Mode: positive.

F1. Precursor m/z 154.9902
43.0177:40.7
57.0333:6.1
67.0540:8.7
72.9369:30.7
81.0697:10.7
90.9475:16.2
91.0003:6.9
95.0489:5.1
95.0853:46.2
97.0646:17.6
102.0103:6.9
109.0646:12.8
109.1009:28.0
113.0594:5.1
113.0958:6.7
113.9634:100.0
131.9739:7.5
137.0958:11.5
Fragments with one fitting formula: 43.0177 C2H3O+. Formula: undetermined. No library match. It comes off at 833 s. Energy setting: 20.

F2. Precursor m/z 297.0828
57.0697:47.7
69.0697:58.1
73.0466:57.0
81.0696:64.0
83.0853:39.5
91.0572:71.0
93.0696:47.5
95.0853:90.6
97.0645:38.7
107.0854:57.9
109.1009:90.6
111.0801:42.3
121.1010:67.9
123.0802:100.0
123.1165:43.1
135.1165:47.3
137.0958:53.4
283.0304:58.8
Fragments with one fitting formula: 123.0802 C8H11O+, 111.0801 C7H11O+, 107.0854 C8H11+, 97.0645 C6H9O+, 95.0853 C7H11+, 93.0696 C7H9+, 83.0853 C6H11+, 81.0696 C6H9+, 69.0697 C5H9+, 57.0697 C4H9+. Formula: undetermined. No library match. It comes off at 835 s. Energy setting: 35.

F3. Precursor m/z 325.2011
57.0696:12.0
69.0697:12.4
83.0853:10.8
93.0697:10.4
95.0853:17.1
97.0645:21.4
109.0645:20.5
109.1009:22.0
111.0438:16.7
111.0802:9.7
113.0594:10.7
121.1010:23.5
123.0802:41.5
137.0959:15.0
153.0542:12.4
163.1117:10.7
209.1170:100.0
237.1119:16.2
Likely formula C18H28O5 ([M+H]+, ion C18H29O5+). Estimated probability 0.75. The spectrum may be mixed. It comes off at 839 s. Energy setting: 35.
Annotated peaks: 57.0696: C4H9+; 69.0697: C5H9+; 83.0853: C6H11+; 93.0697: C7H9+; 95.0853: C7H11+; 97.0645: C6H9O+; 109.0645: C7H9O+; 109.1009: C8H13+; 111.0438: C6H7O2+; 111.0802: C7H11O+; 113.0594: C6H9O2+; 121.1010: C9H13+; 123.0802: C8H11O+; 137.0959: C9H13O+; 153.0542: C8H9O3+; 163.1117: C11H15O+; 209.1170: C12H17O3+; 237.1119: C13H17O4+ (loss of C5H12O)

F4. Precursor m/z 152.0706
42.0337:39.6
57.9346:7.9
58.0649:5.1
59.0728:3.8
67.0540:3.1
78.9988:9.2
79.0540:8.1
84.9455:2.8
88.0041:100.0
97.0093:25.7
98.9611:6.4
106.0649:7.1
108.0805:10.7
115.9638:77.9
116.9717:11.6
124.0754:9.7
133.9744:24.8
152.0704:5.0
Best ion formula, uncertain: C8H10NO2+. Much of the strong signal is not assigned to this ion. It comes off at 844 s. Energy setting: 45.

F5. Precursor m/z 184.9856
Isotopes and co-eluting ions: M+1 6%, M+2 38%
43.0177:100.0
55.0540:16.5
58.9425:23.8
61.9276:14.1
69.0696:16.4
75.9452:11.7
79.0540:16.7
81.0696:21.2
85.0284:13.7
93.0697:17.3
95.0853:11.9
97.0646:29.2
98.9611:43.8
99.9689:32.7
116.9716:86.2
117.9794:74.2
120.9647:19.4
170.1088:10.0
Likely inorganic or metal-containing ion. Estimated probability 0.80. It comes off at 850 s. Energy setting: 35.

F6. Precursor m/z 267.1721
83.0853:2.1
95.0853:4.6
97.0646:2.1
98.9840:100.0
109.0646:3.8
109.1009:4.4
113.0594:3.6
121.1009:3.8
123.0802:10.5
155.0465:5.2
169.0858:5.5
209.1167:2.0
Tentatively Tributyl phosphate, CCCCOP(=O)(OCCCC)OCCCC (C12H27O4P, [M+H]+). Estimated probability 0.66. The spectrum may be mixed. It comes off at 853 s. Energy setting: 20.
Chance of each structure for C12H27O4P [M+H]+: 0.66 Tributyl phosphate, CCCCOP(=O)(OCCCC)OCCCC; 0.34 not listed
Annotated peaks: 95.0853: C7H11+; 98.9840: H4O4P+; 109.1009: C8H13+; 123.0802: C8H11O+; 155.0465: C4H12O4P+

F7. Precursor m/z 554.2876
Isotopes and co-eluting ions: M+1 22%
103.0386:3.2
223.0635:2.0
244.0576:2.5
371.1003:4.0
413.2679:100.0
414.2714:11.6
Losses from the precursor: C2H8NO4P to 413.2679. Candidate ion formulas, none certain: C25H45N3NaO7S+ (100% of fragment height). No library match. It comes off at 857 s. Energy setting: 20.

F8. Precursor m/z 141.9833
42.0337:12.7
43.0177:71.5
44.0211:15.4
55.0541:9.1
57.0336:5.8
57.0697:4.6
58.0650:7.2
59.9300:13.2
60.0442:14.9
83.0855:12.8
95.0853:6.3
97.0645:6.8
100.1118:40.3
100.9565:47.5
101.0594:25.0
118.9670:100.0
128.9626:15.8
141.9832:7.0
Formula: undetermined. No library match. The spectrum may be mixed. It comes off at 858 s. Energy setting: 20.

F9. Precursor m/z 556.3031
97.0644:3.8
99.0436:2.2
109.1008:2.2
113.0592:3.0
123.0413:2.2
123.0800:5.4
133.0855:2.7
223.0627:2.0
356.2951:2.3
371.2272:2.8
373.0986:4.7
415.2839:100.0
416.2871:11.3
Best ion formula, uncertain: C28H47NO8P+. Class: Glycerophospholipids. Estimated probability 0.58. It comes off at 872 s. Energy setting: 20.
Annotated peaks: 123.0800: C8H11O+; 415.2839: C26H39O4+

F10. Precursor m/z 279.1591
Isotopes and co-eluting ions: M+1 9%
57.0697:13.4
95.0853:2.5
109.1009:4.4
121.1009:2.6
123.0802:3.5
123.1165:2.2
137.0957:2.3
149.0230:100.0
[M+H]+ of C16H22O4; a weak lead is Dibutyl phthalate, CCCCOC(=O)c1ccccc1C(=O)OCCCC or something close to it. Estimated probability 0.66. It comes off at 874 s. Energy setting: 20.
Chance of each structure for C16H22O4 [M+H]+: 0.66 Dibutyl phthalate, CCCCOC(=O)c1ccccc1C(=O)OCCCC; 0.08 Diisobutyl phthalate, CC(C)COC(=O)c1ccccc1C(=O)OCC(C)C; 0.26 not listed
Annotated peaks: 57.0697: C4H9+; 109.1009: C8H13+; 149.0230: C8H5O3+

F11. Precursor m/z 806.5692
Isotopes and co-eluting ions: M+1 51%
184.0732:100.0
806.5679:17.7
Likely formula C46H80NO8P ([M+H]+, ion C46H81NO8P+). This scan alone may not settle the call. Estimated probability 0.75. It comes off at 875 s. Energy setting: 20.
Annotated peaks: 184.0732: C5H15NO4P+; 806.5679: C46H81NO8P+ precursor

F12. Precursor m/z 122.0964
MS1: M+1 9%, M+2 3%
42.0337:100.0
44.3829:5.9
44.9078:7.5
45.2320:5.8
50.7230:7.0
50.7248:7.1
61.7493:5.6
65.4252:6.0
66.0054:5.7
Likely formula C8H11N ([M+H]+, ion C8H12N+). Estimated probability 0.71. It comes off at 888 s. Energy setting: 20.
Chance of each structure for C8H11N [M+H]+: 0.20 3,5-Xylidine, Cc1cc(C)cc(N)c1; 0.80 not listed
Annotated peaks: 42.0337: C2H4N+ (loss of C6H8)

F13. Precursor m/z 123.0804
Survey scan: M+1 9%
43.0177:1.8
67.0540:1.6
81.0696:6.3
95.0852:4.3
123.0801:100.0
Likely formula C8H10O ([M+H]+, ion C8H11O+). Estimated probability 0.82. It comes off at 893 s. Energy setting: 20.
Chance of each structure for C8H10O [M+H]+: 0.05 2-Methylbenzyl alcohol, Cc1ccccc1CO; 0.04 3-methylbenzyl alcohol, Cc1cccc(CO)c1; 0.04 2-Phenylethanol, OCCc1ccccc1; 0.03 1-Phenylethanol, CC(O)c1ccccc1; 0.84 not listed
Annotated peaks: 43.0177: C2H3O+ (loss of C6H8); 67.0540: C5H7+ (loss of C3H4O); 81.0696: C6H9+ (loss of C2H2O); 95.0852: C7H11+ (loss of CO); 123.0801: C8H11O+ precursor

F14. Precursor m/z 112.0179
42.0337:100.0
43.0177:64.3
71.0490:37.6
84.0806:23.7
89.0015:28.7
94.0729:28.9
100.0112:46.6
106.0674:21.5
Formula: undetermined. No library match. It comes off at 896 s. Energy setting: 20.

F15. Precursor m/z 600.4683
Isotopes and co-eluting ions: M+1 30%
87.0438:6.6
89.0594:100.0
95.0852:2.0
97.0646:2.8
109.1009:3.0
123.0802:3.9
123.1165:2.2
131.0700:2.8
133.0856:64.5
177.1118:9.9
Likely Polidocanol, CCCCCCCCCCCCOCCOCCOCCOCCOCCOCCOCCOCCOCCO or a close isomer (C30H62O10, [M+NH4]+). Estimated probability 0.86. It comes off at 898 s. Energy setting: 35.
Chance of each structure for C30H62O10 [M+NH4]+: 0.86 Polidocanol, CCCCCCCCCCCCOCCOCCOCCOCCOCCOCCOCCOCCOCCO; 0.14 not listed
Annotated peaks: 87.0438: C4H7O2+; 89.0594: C4H9O2+; 133.0856: C6H13O3+; 177.1118: C8H17O4+

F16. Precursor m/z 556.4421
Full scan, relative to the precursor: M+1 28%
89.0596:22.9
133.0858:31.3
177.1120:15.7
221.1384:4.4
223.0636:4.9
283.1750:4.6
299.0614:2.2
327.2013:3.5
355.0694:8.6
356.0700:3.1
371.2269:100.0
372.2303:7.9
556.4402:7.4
[M+NH4]+ of C28H58O9; a weak lead is Octaethylene glycol monododecyl ether, CCCCCCCCCCCCOCCOCCOCCOCCOCCOCCOCCOCCO or something close to it. Class: Organooxygen compounds. Estimated probability 0.69. It comes off at 899 s. Energy setting: 20.
Chance of each structure for C28H58O9 [M+NH4]+: 0.69 Octaethylene glycol monododecyl ether, CCCCCCCCCCCCOCCOCCOCCOCCOCCOCCOCCOCCO; 0.31 not listed
Annotated peaks: 89.0596: C4H9O2+; 133.0858: C6H13O3+; 177.1120: C8H17O4+; 221.1384: C10H21O5+; 283.1750: C12H27O7+; 371.2269: C16H35O9+; 556.4402: C28H62NO9+ precursor

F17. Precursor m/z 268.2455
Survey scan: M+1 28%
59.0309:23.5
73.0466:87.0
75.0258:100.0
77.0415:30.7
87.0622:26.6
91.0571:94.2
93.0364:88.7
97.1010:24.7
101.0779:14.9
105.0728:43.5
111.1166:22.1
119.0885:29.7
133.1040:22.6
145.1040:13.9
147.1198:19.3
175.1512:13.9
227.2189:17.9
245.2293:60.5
Formula: undetermined. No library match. It comes off at 905 s. Energy setting: 20.

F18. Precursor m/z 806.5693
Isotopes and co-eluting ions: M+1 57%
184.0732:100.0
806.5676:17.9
Lipid PC 38:6 (C46H80NO8P, [M+H]+); chains and positions are not fixed. This scan alone may not settle the call. Estimated probability 0.92. It comes off at 908 s. Energy setting: 20.
Annotated peaks: 184.0732: C5H15NO4P+; 806.5676: C46H81NO8P+ precursor

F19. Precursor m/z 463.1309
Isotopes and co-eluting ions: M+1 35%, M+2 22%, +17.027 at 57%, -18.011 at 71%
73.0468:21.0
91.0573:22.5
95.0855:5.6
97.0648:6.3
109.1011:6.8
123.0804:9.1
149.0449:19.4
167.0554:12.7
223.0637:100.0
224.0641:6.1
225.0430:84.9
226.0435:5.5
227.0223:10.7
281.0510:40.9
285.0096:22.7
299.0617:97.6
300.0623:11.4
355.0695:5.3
Fragments with one fitting formula: 123.0804 C8H11O+, 109.1011 C8H13+, 97.0648 C6H9O+, 95.0855 C7H11+. Formula: undetermined. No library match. It comes off at 910 s. Energy setting: 35.

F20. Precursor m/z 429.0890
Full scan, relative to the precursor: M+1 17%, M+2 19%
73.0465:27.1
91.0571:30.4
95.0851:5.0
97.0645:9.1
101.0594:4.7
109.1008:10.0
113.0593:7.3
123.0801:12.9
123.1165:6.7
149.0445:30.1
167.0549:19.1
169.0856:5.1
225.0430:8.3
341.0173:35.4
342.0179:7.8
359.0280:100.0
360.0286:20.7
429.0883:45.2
Likely siloxane background ion. Estimated probability 0.95. It comes off at 914 s. Energy setting: 20.

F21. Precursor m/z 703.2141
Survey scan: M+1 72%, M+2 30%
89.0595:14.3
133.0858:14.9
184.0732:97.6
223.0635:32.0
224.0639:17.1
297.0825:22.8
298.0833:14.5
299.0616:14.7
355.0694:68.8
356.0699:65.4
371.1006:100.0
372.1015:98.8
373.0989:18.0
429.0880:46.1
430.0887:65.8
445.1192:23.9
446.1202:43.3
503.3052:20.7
Fragments with one fitting formula: 133.0858 C6H13O3+, 89.0595 C4H9O2+. Formula: undetermined. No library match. It comes off at 917 s. Energy setting: 20.

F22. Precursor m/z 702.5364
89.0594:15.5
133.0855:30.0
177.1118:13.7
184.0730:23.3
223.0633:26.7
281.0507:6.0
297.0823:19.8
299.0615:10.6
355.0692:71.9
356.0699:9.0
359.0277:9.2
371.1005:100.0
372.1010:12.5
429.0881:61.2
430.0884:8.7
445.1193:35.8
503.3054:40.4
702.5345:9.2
Likely siloxane background ion. Estimated probability 0.95. The spectrum may be mixed. It comes off at 918 s. Energy setting: 20.

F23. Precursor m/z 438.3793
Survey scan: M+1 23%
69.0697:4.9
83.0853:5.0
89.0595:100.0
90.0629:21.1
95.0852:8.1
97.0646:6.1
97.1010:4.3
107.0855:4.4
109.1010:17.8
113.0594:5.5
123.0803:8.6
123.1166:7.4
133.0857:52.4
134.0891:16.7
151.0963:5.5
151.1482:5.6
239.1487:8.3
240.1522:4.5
Likely formula C23H48O6 ([M+NH4]+, ion C23H52NO6+). Class: Organooxygen compounds. Estimated probability 0.84. It comes off at 924 s. Energy setting: 35.
Chance of each structure for C23H48O6 [M+NH4]+: 0.10 2-[2-[2-[2-(2-tridecoxyethoxy)ethoxy]ethoxy]ethoxy]ethanol, CCCCCCCCCCCCCOCCOCCOCCOCCOCCO; 0.07 CCCCCCCCCCCC(C)OCCOCCOCCOCCOCCO (in silico); 0.83 not listed
Annotated peaks: 69.0697: C5H9+; 83.0853: C6H11+; 95.0852: C7H11+; 97.0646: C6H9O+; 97.1010: C7H13+; 107.0855: C8H11+; 109.1010: C8H13+; 113.0594: C6H9O2+; 123.0803: C8H11O+; 123.1166: C9H15+; 151.0963: C6H15O4+; 151.1482: C11H19+; 239.1487: C10H23O6+

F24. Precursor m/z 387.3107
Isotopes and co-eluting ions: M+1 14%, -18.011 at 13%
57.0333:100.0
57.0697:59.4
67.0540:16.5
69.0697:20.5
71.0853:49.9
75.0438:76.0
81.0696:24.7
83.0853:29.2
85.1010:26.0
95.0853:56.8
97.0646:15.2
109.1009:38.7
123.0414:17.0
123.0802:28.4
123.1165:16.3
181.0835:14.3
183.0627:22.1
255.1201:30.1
Likely formula C22H42O5 ([M+H]+, ion C22H43O5+). Estimated probability 0.80. It comes off at 926 s. Energy setting: 35.
Annotated peaks: 57.0333: C3H5O+; 57.0697: C4H9+; 67.0540: C5H7+; 69.0697: C5H9+; 71.0853: C5H11+; 75.0438: C3H7O2+; 81.0696: C6H9+; 83.0853: C6H11+; 85.1010: C6H13+; 95.0853: C7H11+; 97.0646: C6H9O+; 109.1009: C8H13+; 123.0802: C8H11O+; 123.1165: C9H15+

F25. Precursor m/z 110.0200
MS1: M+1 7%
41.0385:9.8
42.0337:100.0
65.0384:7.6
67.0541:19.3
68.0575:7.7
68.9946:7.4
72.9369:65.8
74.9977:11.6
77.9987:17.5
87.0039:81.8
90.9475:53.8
Fragments with one fitting formula: 65.0384 C5H5+, 42.0337 C2H4N+, 41.0385 C3H5+. Formula: undetermined. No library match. It comes off at 929 s. Energy setting: 35.

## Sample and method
Species: Homo sapiens
Instrument: Thermo Orbitrap Fusion Lumos Tribrid
Health: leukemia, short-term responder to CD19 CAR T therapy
Treatment: rapamycin (mTOR inhibitor)
Material: CAR-T cells
Method: reversed-phase positive mode
This injection: outcome: Short term responders
Data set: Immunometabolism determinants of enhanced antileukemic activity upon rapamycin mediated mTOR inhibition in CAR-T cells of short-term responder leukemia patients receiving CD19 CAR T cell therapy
